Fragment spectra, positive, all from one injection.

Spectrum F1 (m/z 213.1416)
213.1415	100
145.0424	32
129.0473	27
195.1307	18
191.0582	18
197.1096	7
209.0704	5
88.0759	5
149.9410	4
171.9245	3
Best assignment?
Mass differences fit H2O to 195.1307. It comes off at 3.6 min.

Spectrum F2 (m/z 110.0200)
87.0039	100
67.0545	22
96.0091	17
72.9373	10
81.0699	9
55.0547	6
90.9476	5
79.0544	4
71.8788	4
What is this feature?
Reads as magnesium adduct ion (MgC2H4N3O+). This scan alone may not settle the call. It comes off at 3.7 min.

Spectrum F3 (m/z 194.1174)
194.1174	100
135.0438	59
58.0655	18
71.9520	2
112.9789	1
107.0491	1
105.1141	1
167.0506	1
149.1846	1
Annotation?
[M]+ of C11H16NO2; best candidate, uncertain: (4-carboxyphenyl)methyl-trimethylazanium, C[N+](C)(C)Cc1ccc(C(=O)O)cc1. It comes off at 3.7 min.
Fragment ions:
m/z 194.1174 C11H16NO2+ precursor
m/z 135.0438 C8H7O2+ (C3H9N lost)
m/z 58.0655 C3H8N+
Chance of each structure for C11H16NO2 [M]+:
(4-carboxyphenyl)methyl-trimethylazanium, C[N+](C)(C)Cc1ccc(C(=O)O)cc1 (0.57)
(3-carboxyphenyl)methyl-trimethylazanium, C[N+](C)(C)Cc1cccc(C(=O)O)c1 (0.06)
other (0.37)

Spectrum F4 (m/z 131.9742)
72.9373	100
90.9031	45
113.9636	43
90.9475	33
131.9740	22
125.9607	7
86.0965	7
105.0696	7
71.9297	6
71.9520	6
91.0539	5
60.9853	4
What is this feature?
Likely inorganic or metal-containing ion. It comes off at 3.7 min.

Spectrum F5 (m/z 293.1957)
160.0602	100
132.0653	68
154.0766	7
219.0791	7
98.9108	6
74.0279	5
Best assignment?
Tentative composition C14H29O6+. Some main peaks are unassigned, so the spectrum may be mixed. It comes off at 3.8 min.

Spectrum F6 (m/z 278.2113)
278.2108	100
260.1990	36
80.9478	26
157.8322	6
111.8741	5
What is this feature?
Tentative composition C17H28NO2+. It comes off at 3.8 min.

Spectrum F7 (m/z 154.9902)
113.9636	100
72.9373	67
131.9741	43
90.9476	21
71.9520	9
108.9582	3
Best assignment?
Likely inorganic or metal-containing ion. It comes off at 3.8 min.

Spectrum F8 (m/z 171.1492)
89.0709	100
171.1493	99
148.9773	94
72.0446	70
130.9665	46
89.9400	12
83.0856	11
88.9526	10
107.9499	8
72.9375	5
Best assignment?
[M+H]+ of C9H18N2O; best candidate, uncertain: 3-Cyclohexyl-1,1-dimethylurea, CN(C)C(=O)NC1CCCCC1. It comes off at 3.9 min.
Fragment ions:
m/z 171.1493 C9H19N2O+ precursor
m/z 89.0709 C3H9N2O+ (C6H10 lost)
m/z 83.0856 C6H11+ (C3H8N2O lost)
m/z 72.0446 C3H6NO+ (C6H13N lost)
Chance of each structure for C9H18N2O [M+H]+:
3-Cyclohexyl-1,1-dimethylurea, CN(C)C(=O)NC1CCCCC1 (0.59)
other (0.41)

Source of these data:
Source: Mus musculus
Instrument: Q Exactive
Study design: Male C57BL/6N mice were immunized with heat-killed Mycobacterium vaccae or vehicle, then exposed to normal light:dark cycles or chronic disruption of rhythms, followed by acute social defeat or home cage control. Plasma metabolome was profiled by LC-MS/MS on day 64.
Time: day 64
Treatment: vehicle (borate-buffered saline)
Latitude and longitude as deposited: 40.10 N, 107.25 W
Social defeat: yes
Strain: C57BL/6N
Setting: normal light:dark cycle
Material: blood plasma
Method: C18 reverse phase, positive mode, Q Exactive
Title: ONR Primary - plasma
Tags: GNPS, sleep, metabolomics
MassIVE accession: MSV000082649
